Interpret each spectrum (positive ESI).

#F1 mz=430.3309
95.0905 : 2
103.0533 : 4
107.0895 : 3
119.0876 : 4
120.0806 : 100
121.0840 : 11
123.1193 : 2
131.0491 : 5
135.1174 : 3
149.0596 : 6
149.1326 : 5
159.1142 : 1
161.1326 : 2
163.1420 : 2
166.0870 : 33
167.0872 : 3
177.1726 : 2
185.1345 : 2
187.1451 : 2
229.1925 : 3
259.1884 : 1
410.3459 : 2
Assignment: Ion formula C27H44NO3+; adduct and structure open. This scan alone may not settle the call. Confidence 0.96. tR 8.3 min.
Assigned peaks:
  120.0806 = C8H10N+
  131.0491 = C9H7O+
  149.0596 = C9H9O2+
  149.1326 = C11H17+
  166.0870 = C9H12NO2+

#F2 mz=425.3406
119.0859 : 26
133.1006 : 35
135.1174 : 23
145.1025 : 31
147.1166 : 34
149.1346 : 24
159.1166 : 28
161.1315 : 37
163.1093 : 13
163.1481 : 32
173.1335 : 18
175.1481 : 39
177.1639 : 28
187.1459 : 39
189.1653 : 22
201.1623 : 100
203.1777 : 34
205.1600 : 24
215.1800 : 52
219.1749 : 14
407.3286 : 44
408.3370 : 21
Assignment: Ion formula C29H45O2+; adduct and structure open. Confidence 1.00. tR 8.4 min.
Assigned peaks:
  119.0859 = C9H11+
  133.1006 = C10H13+
  135.1174 = C10H15+
  147.1166 = C11H15+
  159.1166 = C12H15+
  161.1315 = C12H17+
  163.1481 = C12H19+
  175.1481 = C13H19+
  177.1639 = C13H21+
  215.1800 = C16H23+
  219.1749 = C15H23O+

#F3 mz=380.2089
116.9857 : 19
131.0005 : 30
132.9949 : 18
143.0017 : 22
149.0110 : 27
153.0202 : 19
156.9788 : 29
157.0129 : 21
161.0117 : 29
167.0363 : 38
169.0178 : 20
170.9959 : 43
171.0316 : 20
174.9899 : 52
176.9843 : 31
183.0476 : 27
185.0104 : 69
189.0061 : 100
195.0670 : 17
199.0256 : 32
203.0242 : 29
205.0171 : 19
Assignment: Likely metal adduct ion. Confidence 0.60. tR 8.4 min.

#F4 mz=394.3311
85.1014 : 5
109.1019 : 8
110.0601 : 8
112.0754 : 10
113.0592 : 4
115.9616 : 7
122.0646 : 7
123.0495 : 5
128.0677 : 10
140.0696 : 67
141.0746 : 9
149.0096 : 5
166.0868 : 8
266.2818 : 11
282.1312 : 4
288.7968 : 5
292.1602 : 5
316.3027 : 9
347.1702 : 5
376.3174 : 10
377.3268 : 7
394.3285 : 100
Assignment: By mass alone: 113.0592 C6H9O2+, 112.0754 C6H10NO+, 110.0601 C6H8NO+, 85.1014 C6H13+. tR 8.5 min.

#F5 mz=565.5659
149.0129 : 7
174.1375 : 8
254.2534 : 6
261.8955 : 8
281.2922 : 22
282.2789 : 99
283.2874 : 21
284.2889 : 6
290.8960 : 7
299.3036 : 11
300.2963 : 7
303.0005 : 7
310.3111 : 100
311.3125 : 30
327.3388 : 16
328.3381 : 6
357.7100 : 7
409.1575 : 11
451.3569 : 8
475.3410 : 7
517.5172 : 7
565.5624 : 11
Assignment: [M+H]+ of C36H72N2O2; a weak lead is N-[2-(hexadecanoylamino)ethyl]octadecanamide, CCCCCCCCCCCCCCCCCC(=O)NCCNC(=O)CCCCCCCCCCCCCCC or something close to it. This scan alone may not settle the call. Confidence 0.69. tR 8.9 min.
Chance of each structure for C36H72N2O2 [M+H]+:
  N-[2-(hexadecanoylamino)ethyl]octadecanamide, CCCCCCCCCCCCCCCCCC(=O)NCCNC(=O)CCCCCCCCCCCCCCC, p=0.69
  none of these, p=0.31
Assigned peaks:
  282.2789 = C18H36NO+
  310.3111 = C20H40NO+
  565.5624 = precursor

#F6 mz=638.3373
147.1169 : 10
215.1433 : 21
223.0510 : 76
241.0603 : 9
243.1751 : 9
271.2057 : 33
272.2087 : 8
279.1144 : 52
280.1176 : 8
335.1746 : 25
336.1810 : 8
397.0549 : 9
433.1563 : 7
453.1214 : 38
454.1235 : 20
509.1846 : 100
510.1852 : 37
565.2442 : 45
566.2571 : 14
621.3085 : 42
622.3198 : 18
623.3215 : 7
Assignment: [M+NH4]+ of C33H50O7P2; best candidate, uncertain: CC(C)(C)c1ccc(OP2OCC3(CO2)COP(=O)(Oc2ccc(C(C)(C)C)cc2C(C)(C)C)OC3)c(C(C)(C)C)c1. Confidence 0.53. tR 9.1 min.
Chance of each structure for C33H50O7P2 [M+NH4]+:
  CC(C)(C)c1ccc(OP2OCC3(CO2)COP(=O)(Oc2ccc(C(C)(C)C)cc2C(C)(C)C)OC3)c(C(C)(C)C)c1, p=0.53
  none of these, p=0.47
Assigned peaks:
  147.1169 = C11H15+
  215.1433 = C15H19O+
  223.0510 = C11H12O3P+
  243.1751 = C17H23O+
  271.2057 = C19H27O+
  279.1144 = C15H20O3P+
  335.1746 = C12H33O6P2+
  453.1214 = C21H27O7P2+
  509.1846 = C25H35O7P2+
  621.3085 = C33H51O7P2+ (loss of NH3)

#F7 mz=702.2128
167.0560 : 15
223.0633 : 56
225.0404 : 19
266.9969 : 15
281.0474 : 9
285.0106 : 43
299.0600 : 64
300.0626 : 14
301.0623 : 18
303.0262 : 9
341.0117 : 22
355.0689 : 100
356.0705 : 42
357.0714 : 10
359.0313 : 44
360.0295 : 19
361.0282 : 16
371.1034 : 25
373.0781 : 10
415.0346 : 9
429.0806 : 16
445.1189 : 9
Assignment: Likely siloxane background ion. Confidence 0.95. tR 9.3 min.

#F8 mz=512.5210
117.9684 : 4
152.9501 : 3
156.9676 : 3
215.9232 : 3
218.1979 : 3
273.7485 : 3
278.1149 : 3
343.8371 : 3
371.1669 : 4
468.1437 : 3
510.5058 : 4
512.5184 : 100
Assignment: Likely inorganic or metal-containing ion. Confidence 0.65. tR 9.5 min.

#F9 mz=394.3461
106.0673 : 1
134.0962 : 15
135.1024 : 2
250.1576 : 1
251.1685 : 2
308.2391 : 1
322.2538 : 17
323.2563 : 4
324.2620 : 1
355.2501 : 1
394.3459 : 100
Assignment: Ion formula C28H44N+; adduct and structure open. This scan alone may not settle the call. tR 9.7 min.

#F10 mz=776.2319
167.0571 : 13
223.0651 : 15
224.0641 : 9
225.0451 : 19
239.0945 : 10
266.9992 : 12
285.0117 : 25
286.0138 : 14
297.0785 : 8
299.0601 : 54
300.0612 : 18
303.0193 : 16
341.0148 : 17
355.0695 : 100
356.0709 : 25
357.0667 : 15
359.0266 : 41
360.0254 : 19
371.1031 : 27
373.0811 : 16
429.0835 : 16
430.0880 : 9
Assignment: Likely siloxane background ion. Confidence 0.95. tR 9.7 min.

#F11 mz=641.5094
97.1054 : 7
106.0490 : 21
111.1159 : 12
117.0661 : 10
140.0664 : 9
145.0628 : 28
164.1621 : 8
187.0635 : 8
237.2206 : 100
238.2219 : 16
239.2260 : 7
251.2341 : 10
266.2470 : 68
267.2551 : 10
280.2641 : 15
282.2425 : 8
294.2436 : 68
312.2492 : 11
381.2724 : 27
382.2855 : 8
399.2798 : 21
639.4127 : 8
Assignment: C36H69N2O7+; most likely C36H68N2O7 as [M+H]+. No structure assigned. Likely class: Carboxylic acids and derivatives. Confidence 0.94. tR 9.8 min.
Chance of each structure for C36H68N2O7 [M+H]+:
  Topostin D (D640), CCCCCCCCCCCCCC(CC(=O)NCC(=O)NC(CO)C(=O)O)OC(=O)CCCCCCCCCCCC(C)C, p=0.21
  CC(C)CCCCCCCCCCCC(=O)OC(CCCCCCCCCCC(C)C)CC(=O)NCC(=O)NC(CO)C(=O)O, p=0.20
  NAGlySer 15:0/16:0, CCCCCCCCCCCCCCC(=O)OC(CCCCCCCC)CCCCCCC(=O)NCC(=O)NC(CO)C(=O)O, p=0.13
  none of these, p=0.46
Assigned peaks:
  106.0490 = C3H8NO3+
  111.1159 = C8H15+
  117.0661 = C4H9N2O2+
  237.2206 = C16H29O+
  266.2470 = C17H32NO+
  280.2641 = C18H34NO+
  282.2425 = C17H32NO2+

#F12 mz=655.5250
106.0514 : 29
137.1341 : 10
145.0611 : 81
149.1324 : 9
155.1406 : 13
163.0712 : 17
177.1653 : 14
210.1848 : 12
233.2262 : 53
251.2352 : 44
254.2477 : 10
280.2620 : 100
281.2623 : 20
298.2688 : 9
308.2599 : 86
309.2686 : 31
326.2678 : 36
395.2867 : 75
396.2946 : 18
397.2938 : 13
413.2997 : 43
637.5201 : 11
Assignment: C37H71N2O7+; most likely C37H70N2O7 as [M+H]+. No structure assigned. tR 10.0 min.

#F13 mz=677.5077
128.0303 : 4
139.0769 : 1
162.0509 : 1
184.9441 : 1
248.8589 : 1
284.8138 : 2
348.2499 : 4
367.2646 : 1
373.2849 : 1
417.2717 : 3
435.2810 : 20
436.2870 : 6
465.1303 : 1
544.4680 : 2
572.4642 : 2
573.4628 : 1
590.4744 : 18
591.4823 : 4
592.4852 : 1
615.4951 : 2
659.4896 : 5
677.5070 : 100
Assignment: C37H70N2NaO7+; most likely C37H70N2O7 as [M+Na]+. No structure assigned. tR 10.0 min.

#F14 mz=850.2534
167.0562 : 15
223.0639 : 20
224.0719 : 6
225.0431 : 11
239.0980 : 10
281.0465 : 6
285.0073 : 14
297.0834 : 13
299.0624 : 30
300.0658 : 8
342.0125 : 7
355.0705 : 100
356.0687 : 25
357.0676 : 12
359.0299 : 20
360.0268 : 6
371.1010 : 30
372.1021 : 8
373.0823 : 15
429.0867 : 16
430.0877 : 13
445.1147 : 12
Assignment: Likely siloxane background ion. Confidence 0.95. tR 10.1 min.

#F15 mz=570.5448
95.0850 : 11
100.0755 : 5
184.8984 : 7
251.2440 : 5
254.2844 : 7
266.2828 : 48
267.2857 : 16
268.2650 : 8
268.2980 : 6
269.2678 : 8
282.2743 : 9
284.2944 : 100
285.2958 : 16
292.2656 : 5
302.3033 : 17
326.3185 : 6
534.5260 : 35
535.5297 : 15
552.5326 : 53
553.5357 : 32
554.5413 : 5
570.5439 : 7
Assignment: Lipid Cer 35:0;O3 (C35H71NO4, [M+H]+); chains and positions are not fixed. tR 10.3 min.

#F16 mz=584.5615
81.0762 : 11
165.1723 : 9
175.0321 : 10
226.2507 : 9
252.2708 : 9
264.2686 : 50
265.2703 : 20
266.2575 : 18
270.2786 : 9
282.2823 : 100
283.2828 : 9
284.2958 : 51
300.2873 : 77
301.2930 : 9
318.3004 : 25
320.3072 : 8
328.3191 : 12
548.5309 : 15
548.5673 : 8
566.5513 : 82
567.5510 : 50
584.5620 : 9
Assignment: Ion formula C36H74NO4+; adduct and structure open. This scan alone may not settle the call. tR 10.7 min.

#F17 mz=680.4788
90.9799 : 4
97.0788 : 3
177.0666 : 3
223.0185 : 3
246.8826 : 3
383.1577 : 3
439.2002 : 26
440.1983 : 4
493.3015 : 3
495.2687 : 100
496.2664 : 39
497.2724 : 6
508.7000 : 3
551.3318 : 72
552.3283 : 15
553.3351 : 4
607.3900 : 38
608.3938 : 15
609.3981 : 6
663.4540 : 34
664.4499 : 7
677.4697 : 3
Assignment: Best ion formula, uncertain: C42H67NO4P+. This scan alone may not settle the call. tR 10.8 min.

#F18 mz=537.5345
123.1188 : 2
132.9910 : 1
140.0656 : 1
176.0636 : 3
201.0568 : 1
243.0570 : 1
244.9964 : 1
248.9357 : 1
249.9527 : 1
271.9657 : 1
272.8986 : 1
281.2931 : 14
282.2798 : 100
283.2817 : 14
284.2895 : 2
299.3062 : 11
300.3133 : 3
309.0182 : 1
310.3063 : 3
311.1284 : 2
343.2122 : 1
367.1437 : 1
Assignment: C34H69N2O2+; most likely C34H68N2O2 as [M+H]+. No structure assigned. This scan alone may not settle the call. Confidence 0.93. tR 11.2 min.
Chance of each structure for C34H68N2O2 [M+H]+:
  N-[2-(hexadecanoylamino)ethyl]hexadecanamide, CCCCCCCCCCCCCCCC(=O)NCCNC(=O)CCCCCCCCCCCCCCC, p=0.45
  none of these, p=0.55
Assigned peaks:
  282.2798 = C18H36NO+
  299.3062 = C18H39N2O+

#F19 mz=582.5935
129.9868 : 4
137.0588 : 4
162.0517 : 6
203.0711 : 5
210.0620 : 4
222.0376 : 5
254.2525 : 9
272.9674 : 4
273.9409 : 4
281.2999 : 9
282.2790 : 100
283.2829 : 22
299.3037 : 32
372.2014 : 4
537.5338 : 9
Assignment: [M+NH4]+ of C36H72N2O2; a weak lead is N-[2-(hexadecanoylamino)ethyl]octadecanamide, CCCCCCCCCCCCCCCCCC(=O)NCCNC(=O)CCCCCCCCCCCCCCC or something close to it. This scan alone may not settle the call. Confidence 0.59. tR 11.2 min.
Chance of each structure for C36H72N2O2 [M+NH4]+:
  N-[2-(hexadecanoylamino)ethyl]octadecanamide, CCCCCCCCCCCCCCCCCC(=O)NCCNC(=O)CCCCCCCCCCCCCCC, p=0.59
  none of these, p=0.41
Assigned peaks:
  282.2790 = C18H36NO+
  537.5338 = C34H69N2O2+ (loss of C2H7N)

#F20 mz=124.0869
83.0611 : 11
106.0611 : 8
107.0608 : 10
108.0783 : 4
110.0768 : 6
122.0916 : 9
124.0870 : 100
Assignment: Ion formula C6H10N3+; adduct and structure open. tR 12.1 min.

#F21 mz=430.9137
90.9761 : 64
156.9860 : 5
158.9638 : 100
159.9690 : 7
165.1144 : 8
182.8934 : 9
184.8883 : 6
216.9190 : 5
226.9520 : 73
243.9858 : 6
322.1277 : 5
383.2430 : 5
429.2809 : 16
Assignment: Reads as salt cluster ion (C6H6O12Na7+). Confidence 0.84. tR 12.1 min.

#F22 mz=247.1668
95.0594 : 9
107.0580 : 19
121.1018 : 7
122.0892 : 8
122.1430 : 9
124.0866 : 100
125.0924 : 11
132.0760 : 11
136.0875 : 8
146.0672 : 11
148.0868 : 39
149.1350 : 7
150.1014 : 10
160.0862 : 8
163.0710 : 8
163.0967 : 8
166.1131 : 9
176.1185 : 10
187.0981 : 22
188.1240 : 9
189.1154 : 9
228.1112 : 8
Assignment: Ion formula C12H19N6+; adduct and structure open. This scan alone may not settle the call. Confidence 0.97. tR 12.1 min.
Assigned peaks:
  95.0594 = C5H7N2+
  124.0866 = C6H10N3+
  136.0875 = C7H10N3+
  148.0868 = C8H10N3+ (loss of C4H9N3)
  160.0862 = C9H10N3+ (loss of C3H9N3)
  176.1185 = C10H14N3+ (loss of C2H5N3)
  187.0981 = C10H11N4+ (loss of C2H8N2)

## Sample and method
Species: Mus musculus
Acquired on: impact
Material: caecum tissue
Extract: methanol-water (1:1)
Health: healthy
Method: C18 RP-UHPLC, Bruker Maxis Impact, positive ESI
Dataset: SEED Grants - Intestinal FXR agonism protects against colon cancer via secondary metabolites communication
